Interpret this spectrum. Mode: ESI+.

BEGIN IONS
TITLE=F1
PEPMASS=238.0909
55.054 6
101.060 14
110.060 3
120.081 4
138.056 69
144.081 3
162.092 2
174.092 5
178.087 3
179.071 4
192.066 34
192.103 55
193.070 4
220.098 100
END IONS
Tentative composition C11H13N2O4+. What was isolated is the M+1 isotope of that ion. Energy setting: 30.

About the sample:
Mass spectrometer: Thermo Orbitrap Exploris 480
Preparation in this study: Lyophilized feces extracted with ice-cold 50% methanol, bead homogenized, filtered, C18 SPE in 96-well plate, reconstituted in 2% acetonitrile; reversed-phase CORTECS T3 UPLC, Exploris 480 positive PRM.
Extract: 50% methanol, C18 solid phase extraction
Clinical group: ME/CFS patient
Material: feces
Sample: condition: MECFS; sample source: Fecal sample
Title: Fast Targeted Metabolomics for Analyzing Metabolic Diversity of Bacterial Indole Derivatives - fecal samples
